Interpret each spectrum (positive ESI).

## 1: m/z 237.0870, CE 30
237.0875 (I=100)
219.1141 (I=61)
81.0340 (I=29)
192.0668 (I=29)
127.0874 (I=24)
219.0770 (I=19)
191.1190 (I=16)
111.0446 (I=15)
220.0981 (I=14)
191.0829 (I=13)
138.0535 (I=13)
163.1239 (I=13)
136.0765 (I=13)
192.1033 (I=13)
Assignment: Ion formula probably C11H13N2O4+. A better scan would help confirm this.

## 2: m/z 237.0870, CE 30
237.0875 (I=100) (precursor)
219.1142 (I=69)
191.1191 (I=47)
132.0816 (I=34) (C9H10N+ (loss of C2H3NO4))
178.0874 (I=33) (C10H12NO2+ (loss of CHNO2))
192.0667 (I=32) (C10H10NO3+ (loss of CH3NO))
136.0765 (I=26) (C8H10NO+ (loss of C3H3NO3))
219.0774 (I=22) (C11H11N2O3+ (loss of H2O))
220.0981 (I=22)
81.0339 (I=19) (C5H5O+ (loss of C6H8N2O3))
127.0874 (I=15)
191.0825 (I=14) (C10H11N2O2+ (loss of CH2O2))
175.0876 (I=13) (C10H11N2O+ (loss of CH2O3))
146.0609 (I=12) (C9H8NO+ (loss of C2H5NO3))
Assignment: Ion formula probably C11H13N2O4+. A better scan would help confirm this. Estimated probability 0.79.

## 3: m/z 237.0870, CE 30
237.0873 (I=100) (precursor)
191.1192 (I=70)
219.1142 (I=69)
132.0816 (I=56) (C9H10N+ (loss of C2H3NO4))
178.0875 (I=53) (C10H12NO2+ (loss of CHNO2))
192.0669 (I=32) (C10H10NO3+ (loss of CH3NO))
219.0774 (I=24) (C11H11N2O3+ (loss of H2O))
136.0766 (I=18) (C8H10NO+ (loss of C3H3NO3))
145.0770 (I=18) (C9H9N2+ (loss of C2H4O4))
220.0980 (I=16)
174.0560 (I=15) (C10H8NO2+ (loss of CH5NO2))
175.0875 (I=13) (C10H11N2O+ (loss of CH2O3))
191.0827 (I=12) (C10H11N2O2+ (loss of CH2O2))
140.0329 (I=12)
Assignment: Ion formula probably C11H13N2O4+. A better scan would help confirm this. Estimated probability 0.80.

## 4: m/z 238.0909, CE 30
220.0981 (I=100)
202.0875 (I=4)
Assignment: Ion formula probably C11H13N2O4+. The selected precursor is its M+1 isotope peak.

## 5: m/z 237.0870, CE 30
237.0874 (I=100) (precursor)
219.1143 (I=61)
192.0669 (I=29) (C10H10NO3+ (loss of CH3NO))
81.0340 (I=27) (C5H5O+ (loss of C6H8N2O3))
191.1190 (I=22)
219.0772 (I=21) (C11H11N2O3+ (loss of H2O))
127.0873 (I=20)
220.0983 (I=17)
136.0766 (I=16) (C8H10NO+ (loss of C3H3NO3))
191.0829 (I=16) (C10H11N2O2+ (loss of CH2O2))
111.0447 (I=13) (C6H7O2+ (loss of C5H6N2O2))
192.1034 (I=13)
132.0816 (I=12) (C9H10N+ (loss of C2H3NO4))
178.0875 (I=12) (C10H12NO2+ (loss of CHNO2))
Assignment: Ion formula probably C11H13N2O4+. A better scan would help confirm this. Estimated probability 0.77.

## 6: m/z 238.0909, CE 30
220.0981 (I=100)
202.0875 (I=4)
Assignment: Ion formula probably C11H13N2O4+. The selected precursor is its M+1 isotope peak.

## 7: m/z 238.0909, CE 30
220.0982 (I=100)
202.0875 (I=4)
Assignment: Ion formula probably C11H13N2O4+. The selected precursor is its M+1 isotope peak.

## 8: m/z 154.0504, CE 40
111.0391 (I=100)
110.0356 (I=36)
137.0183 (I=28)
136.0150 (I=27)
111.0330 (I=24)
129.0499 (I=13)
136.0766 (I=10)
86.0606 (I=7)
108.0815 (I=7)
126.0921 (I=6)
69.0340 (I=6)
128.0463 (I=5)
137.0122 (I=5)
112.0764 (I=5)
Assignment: Fragments with one fitting formula: 110.0356 C4H4N3O+, 69.0340 C4H5O+.

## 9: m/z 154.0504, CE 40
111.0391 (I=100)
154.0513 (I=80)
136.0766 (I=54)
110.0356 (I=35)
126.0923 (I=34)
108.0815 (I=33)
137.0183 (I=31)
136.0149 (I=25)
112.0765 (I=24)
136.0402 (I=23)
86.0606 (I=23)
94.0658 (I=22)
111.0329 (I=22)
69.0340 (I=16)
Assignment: Neutral losses: H2O to 136.0402. Fragments with one fitting formula: 110.0356 C4H4N3O+, 94.0658 C6H8N+, 69.0340 C4H5O+.

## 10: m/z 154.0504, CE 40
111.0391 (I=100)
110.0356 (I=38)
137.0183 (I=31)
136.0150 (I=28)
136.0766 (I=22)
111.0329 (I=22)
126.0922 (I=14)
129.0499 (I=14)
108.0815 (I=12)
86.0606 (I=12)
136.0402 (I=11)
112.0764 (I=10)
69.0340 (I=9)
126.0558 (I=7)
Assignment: Neutral losses: H2O to 136.0402. Fragments with one fitting formula: 126.0558 C6H8NO2+, 110.0356 C4H4N3O+, 69.0340 C4H5O+.

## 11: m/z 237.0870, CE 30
237.0874 (I=100) (precursor)
219.1141 (I=71)
191.1191 (I=61)
132.0816 (I=46) (C9H10N+ (loss of C2H3NO4))
178.0874 (I=40) (C10H12NO2+ (loss of CHNO2))
192.0668 (I=30) (C10H10NO3+ (loss of CH3NO))
219.0777 (I=25) (C11H11N2O3+ (loss of H2O))
136.0766 (I=23) (C8H10NO+ (loss of C3H3NO3))
220.0983 (I=20)
81.0340 (I=18) (C5H5O+ (loss of C6H8N2O3))
175.0876 (I=14) (C10H11N2O+ (loss of CH2O3))
174.0562 (I=14) (C10H8NO2+ (loss of CH5NO2))
146.0608 (I=13) (C9H8NO+ (loss of C2H5NO3))
174.0923 (I=11)
Assignment: Ion formula probably C11H13N2O4+. A better scan would help confirm this. Estimated probability 0.81.

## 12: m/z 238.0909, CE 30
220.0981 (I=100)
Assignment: Ion formula probably C11H13N2O4+. The selected precursor is its M+1 isotope peak.

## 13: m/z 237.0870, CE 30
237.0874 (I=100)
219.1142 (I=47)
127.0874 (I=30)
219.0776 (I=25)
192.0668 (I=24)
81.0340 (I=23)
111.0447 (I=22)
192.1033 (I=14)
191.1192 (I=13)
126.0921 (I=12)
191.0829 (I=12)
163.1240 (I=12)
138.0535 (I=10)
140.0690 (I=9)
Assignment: Ion formula probably C11H13N2O4+. A better scan would help confirm this.

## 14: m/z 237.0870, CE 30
237.0873 (I=100) (precursor)
219.1141 (I=67)
191.1190 (I=33)
192.0668 (I=33) (C10H10NO3+ (loss of CH3NO))
136.0764 (I=25) (C8H10NO+ (loss of C3H3NO3))
81.0339 (I=24) (C5H5O+ (loss of C6H8N2O3))
219.0773 (I=21) (C11H11N2O3+ (loss of H2O))
178.0874 (I=21) (C10H12NO2+ (loss of CHNO2))
132.0815 (I=19) (C9H10N+ (loss of C2H3NO4))
127.0873 (I=16)
191.0827 (I=14) (C10H11N2O2+ (loss of CH2O2))
175.0878 (I=14) (C10H11N2O+ (loss of CH2O3))
220.0980 (I=13)
174.0560 (I=12) (C10H8NO2+ (loss of CH5NO2))
Assignment: Ion formula probably C11H13N2O4+. A better scan would help confirm this. Estimated probability 0.78.

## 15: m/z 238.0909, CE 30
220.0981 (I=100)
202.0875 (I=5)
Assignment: Ion formula probably C11H13N2O4+. The selected precursor is its M+1 isotope peak.

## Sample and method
Instrument: Thermo Orbitrap Exploris 480
Study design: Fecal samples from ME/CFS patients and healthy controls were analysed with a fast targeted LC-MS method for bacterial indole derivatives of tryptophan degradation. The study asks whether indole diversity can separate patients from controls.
Material: feces
Clinical group: ME/CFS patient
Extract: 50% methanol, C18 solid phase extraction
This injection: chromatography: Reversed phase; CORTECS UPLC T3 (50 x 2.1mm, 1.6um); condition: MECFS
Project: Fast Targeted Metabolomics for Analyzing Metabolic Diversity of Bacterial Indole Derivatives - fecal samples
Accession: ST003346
